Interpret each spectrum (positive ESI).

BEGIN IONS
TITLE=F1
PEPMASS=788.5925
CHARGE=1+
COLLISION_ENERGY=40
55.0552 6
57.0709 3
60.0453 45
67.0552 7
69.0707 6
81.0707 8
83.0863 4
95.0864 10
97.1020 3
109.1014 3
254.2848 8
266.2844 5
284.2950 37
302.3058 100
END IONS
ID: By mass alone: 95.0864 C7H11+, 81.0707 C6H9+, 69.0707 C5H9+. Elutes at 90 s.

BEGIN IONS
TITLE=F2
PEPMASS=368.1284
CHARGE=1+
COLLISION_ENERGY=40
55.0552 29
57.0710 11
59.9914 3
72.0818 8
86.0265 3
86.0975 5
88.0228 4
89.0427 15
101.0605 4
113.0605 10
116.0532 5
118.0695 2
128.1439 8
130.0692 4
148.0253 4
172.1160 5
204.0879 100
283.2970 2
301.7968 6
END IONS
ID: By mass alone: 128.1439 C8H18N+, 113.0605 C6H9O2+. Elutes at 83 s.

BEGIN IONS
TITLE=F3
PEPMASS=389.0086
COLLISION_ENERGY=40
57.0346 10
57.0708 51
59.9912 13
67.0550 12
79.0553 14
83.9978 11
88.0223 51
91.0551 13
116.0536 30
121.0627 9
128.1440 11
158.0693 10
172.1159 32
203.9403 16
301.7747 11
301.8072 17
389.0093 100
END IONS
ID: By mass alone: 128.1440 C8H18N+, 91.0551 C7H7+, 67.0550 C5H7+. Elutes at 83 s.

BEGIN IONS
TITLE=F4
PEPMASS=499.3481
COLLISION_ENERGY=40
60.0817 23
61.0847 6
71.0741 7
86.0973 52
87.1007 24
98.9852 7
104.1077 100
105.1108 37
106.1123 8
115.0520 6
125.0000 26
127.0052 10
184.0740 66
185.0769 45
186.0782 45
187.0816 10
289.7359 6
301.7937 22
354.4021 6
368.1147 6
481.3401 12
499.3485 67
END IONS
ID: Mass differences fit H2O to 481.3401. By mass alone: 104.1077 C5H14NO+, 86.0973 C5H12N+. Elutes at 91 s.

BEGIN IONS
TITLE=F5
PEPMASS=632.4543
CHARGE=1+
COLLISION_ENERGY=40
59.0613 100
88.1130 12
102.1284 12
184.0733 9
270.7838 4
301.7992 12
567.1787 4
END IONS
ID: By mass alone: 102.1284 C6H16N+, 88.1130 C5H14N+. Elutes at 90 s.

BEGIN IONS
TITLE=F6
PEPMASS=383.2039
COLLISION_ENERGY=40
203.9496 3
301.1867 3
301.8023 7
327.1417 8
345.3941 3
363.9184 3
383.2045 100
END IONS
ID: Best ion formula, uncertain: C18H32NaO7+. Elutes at 75 s.

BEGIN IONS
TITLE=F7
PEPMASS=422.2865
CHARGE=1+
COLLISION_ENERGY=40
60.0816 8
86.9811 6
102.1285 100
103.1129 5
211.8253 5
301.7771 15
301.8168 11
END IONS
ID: Formula candidates: C19H40N3O7+ 0.29. By mass alone: 103.1129 C6H15O+, 102.1285 C6H16N+, 60.0816 C3H10N+. Elutes at 80 s.

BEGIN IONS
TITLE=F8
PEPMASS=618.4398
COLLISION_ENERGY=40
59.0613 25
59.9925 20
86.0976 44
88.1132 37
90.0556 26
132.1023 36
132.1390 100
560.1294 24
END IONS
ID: By mass alone: 132.1390 C7H18NO+, 132.1023 C6H14NO2+, 90.0556 C3H8NO2+. Elutes at 92 s.

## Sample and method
Organism: Homo sapiens
Instrument: Thermo Q Exactive HF hybrid Orbitrap
Sample: strain: A549; material: A549 cells; treatment: mock infection (DMEM only); time: 4 days
Dataset: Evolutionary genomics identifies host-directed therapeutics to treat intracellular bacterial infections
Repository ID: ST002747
